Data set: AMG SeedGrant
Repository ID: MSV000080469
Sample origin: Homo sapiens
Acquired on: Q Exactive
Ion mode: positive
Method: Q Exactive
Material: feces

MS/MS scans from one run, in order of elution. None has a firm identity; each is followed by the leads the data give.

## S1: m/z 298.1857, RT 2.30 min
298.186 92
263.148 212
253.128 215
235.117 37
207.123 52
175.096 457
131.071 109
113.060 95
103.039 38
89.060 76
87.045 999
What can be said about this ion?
By mass alone: 113.060 C6H9O2+, 89.060 C4H9O2+, 87.045 C4H7O2+. No formula scored well. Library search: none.

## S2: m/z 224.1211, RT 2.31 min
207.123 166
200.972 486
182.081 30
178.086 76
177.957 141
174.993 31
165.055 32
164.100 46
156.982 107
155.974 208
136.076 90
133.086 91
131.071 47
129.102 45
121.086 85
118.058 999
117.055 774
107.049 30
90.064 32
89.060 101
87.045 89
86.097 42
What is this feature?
Ion formula probably C9H19O6+. What was isolated is the M+1 isotope of that ion.

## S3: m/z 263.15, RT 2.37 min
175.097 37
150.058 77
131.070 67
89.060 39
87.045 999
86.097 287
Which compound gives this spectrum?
By mass alone: 87.045 C4H7O2+, 86.097 C5H12N+. Possible markers: 86.097 (leucine or isoleucine immonium). No formula scored well. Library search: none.

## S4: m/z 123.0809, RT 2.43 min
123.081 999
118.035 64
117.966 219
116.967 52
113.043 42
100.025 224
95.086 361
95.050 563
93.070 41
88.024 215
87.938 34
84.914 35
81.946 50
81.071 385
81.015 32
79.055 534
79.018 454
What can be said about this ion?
By mass alone: 95.086 C7H11+, 95.050 C6H7O+, 93.070 C7H9+, 81.071 C6H9+, 79.055 C6H7+, 79.018 C5H3O+. No formula scored well. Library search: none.

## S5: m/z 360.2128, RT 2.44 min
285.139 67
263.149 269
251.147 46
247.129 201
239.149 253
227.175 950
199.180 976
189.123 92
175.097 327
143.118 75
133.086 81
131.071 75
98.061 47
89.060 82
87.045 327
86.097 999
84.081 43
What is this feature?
By mass alone: 143.118 C7H15N2O+, 131.071 C6H11O3+, 89.060 C4H9O2+, 87.045 C4H7O2+, 86.097 C5H12N+. Possible markers: 86.097 (leucine or isoleucine immonium). No formula scored well. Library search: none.

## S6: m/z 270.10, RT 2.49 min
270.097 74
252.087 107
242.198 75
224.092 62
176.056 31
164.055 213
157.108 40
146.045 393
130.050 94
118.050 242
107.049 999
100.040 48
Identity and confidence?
By mass alone: 118.050 C4H8NO3+, 107.049 C7H7O+. No formula scored well. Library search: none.

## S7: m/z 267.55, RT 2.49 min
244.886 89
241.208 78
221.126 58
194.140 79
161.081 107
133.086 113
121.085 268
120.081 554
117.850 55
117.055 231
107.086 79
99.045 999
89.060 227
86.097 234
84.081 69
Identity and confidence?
No formula scored well. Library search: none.

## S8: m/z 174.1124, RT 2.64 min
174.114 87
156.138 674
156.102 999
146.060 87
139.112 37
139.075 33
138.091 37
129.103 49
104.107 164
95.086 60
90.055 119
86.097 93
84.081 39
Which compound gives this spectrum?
By mass alone: 104.107 C5H14NO+, 95.086 C7H11+, 90.055 C3H8NO2+, 86.097 C5H12N+. Possible markers: 104.107 (choline). No formula scored well. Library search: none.

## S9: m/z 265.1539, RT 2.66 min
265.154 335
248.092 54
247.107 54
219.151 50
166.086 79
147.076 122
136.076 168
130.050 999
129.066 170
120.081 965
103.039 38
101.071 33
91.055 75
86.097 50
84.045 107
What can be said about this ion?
By mass alone: 147.076 C5H11N2O3+, 130.050 C5H8NO3+, 129.066 C5H9N2O2+, 120.081 C8H10N+, 91.055 C7H7+, 86.097 C5H12N+, 84.045 C4H6NO+. Possible markers: 120.081 (phenylalanine immonium). No formula scored well. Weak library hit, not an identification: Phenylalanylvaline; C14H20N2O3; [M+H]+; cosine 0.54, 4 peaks.

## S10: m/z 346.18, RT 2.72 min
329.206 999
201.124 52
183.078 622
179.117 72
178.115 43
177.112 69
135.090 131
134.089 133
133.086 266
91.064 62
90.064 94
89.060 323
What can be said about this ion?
By mass alone: 89.060 C4H9O2+. Possible markers: 89.060 (polyethylene glycol unit). No formula scored well. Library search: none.

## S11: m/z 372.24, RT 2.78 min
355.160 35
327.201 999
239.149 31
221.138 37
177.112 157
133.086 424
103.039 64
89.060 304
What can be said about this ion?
By mass alone: 103.039 C4H7O3+, 89.060 C4H9O2+. Possible markers: 89.060 (polyethylene glycol unit). No formula scored well. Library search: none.

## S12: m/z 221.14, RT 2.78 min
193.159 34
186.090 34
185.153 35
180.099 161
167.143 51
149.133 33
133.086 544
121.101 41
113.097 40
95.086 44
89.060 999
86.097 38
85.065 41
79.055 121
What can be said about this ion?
By mass alone: 89.060 C4H9O2+. Possible markers: 89.060 (polyethylene glycol unit). No formula scored well. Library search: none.

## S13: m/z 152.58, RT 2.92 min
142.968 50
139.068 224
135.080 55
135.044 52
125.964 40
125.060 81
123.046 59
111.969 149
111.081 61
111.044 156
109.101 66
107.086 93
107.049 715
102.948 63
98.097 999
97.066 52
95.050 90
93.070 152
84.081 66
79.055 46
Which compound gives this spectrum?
No formula scored well. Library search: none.

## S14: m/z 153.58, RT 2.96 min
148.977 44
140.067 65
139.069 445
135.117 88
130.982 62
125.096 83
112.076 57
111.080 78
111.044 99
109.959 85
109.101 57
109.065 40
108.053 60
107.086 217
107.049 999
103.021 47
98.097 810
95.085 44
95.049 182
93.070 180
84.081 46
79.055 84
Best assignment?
No formula scored well. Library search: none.

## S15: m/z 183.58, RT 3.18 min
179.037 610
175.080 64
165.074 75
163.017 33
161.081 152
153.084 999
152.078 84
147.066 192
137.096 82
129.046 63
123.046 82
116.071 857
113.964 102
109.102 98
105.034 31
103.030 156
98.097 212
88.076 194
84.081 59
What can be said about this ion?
No formula scored well. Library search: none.

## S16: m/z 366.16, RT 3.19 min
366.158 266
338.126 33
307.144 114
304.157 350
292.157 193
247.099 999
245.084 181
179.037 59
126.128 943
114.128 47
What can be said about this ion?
By mass alone: 126.128 C8H16N+. No formula scored well. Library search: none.

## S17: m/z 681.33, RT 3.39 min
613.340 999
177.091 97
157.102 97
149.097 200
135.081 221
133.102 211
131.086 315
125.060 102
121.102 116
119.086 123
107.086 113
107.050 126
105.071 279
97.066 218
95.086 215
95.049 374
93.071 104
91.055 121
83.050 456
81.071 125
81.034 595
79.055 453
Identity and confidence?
By mass alone: 157.102 C12H13+, 135.081 C9H11O+, 131.086 C10H11+, 125.060 C7H9O2+, 121.102 C9H13+, 119.086 C9H11+, 107.086 C8H11+, 107.050 C7H7O+, 105.071 C8H9+, 97.066 C6H9O+, 95.086 C7H11+, 95.049 C6H7O+, 93.071 C7H9+, 91.055 C7H7+, 83.050 C5H7O+, 81.071 C6H9+, 81.034 C5H5O+, 79.055 C6H7+. No formula scored well. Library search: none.

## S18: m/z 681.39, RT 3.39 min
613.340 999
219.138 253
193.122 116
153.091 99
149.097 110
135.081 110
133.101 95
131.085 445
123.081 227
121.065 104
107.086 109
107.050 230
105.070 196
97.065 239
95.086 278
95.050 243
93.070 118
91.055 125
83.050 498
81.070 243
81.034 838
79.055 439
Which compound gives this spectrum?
By mass alone: 149.097 C10H13O+, 135.081 C9H11O+, 131.085 C10H11+, 123.081 C8H11O+, 121.065 C8H9O+, 107.086 C8H11+, 107.050 C7H7O+, 105.070 C8H9+, 97.065 C6H9O+, 95.086 C7H11+, 95.050 C6H7O+, 93.070 C7H9+, 91.055 C7H7+, 83.050 C5H7O+, 81.070 C6H9+, 81.034 C5H5O+, 79.055 C6H7+. No formula scored well. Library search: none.

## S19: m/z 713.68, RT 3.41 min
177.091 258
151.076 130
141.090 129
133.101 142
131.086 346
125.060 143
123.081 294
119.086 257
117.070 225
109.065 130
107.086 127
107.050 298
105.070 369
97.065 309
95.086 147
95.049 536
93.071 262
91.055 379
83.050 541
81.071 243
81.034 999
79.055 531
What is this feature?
By mass alone: 131.086 C10H11+, 125.060 C7H9O2+, 123.081 C8H11O+, 119.086 C9H11+, 117.070 C9H9+, 109.065 C7H9O+, 107.086 C8H11+, 107.050 C7H7O+, 105.070 C8H9+, 97.065 C6H9O+, 95.086 C7H11+, 95.049 C6H7O+, 93.071 C7H9+, 91.055 C7H7+, 83.050 C5H7O+, 81.071 C6H9+, 81.034 C5H5O+, 79.055 C6H7+. Possible markers: 91.055 (benzyl or tropylium). No formula scored well. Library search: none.

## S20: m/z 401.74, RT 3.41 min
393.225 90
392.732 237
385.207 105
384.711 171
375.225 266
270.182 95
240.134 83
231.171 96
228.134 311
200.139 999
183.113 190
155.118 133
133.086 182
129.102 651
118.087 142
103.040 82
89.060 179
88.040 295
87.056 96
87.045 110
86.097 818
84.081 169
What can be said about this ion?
By mass alone: 129.102 C6H13N2O+, 118.087 C5H12NO2+, 103.040 C4H7O3+, 89.060 C4H9O2+, 88.040 C3H6NO2+, 87.056 C3H7N2O+, 87.045 C4H7O2+, 86.097 C5H12N+, 84.081 C5H10N+. Possible markers: 89.060 (polyethylene glycol unit), 86.097 (leucine or isoleucine immonium), 84.081 (lysine or pipecolate immonium). No formula scored well. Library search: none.

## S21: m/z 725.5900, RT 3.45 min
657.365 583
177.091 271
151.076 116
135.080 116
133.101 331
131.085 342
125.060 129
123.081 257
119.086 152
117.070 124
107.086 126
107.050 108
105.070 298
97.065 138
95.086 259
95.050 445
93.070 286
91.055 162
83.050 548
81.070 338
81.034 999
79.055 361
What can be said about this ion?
By mass alone: 131.085 C10H11+, 125.060 C7H9O2+, 123.081 C8H11O+, 119.086 C9H11+, 117.070 C9H9+, 107.086 C8H11+, 107.050 C7H7O+, 105.070 C8H9+, 97.065 C6H9O+, 95.086 C7H11+, 95.050 C6H7O+, 93.070 C7H9+, 91.055 C7H7+, 83.050 C5H7O+, 81.070 C6H9+, 81.034 C5H5O+, 79.055 C6H7+. Possible markers: 91.055 (benzyl or tropylium). No formula scored well. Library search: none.

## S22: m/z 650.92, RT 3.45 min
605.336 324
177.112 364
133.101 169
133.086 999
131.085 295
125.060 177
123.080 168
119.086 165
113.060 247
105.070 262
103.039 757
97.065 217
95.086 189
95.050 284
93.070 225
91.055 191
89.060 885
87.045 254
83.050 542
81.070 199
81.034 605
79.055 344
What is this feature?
By mass alone: 131.085 C10H11+, 119.086 C9H11+, 113.060 C6H9O2+, 105.070 C8H9+, 103.039 C4H7O3+, 97.065 C6H9O+, 95.086 C7H11+, 95.050 C6H7O+, 93.070 C7H9+, 91.055 C7H7+, 89.060 C4H9O2+, 87.045 C4H7O2+, 83.050 C5H7O+, 81.070 C6H9+, 81.034 C5H5O+, 79.055 C6H7+. Possible markers: 91.055 (benzyl or tropylium), 89.060 (polyethylene glycol unit). No formula scored well. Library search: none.
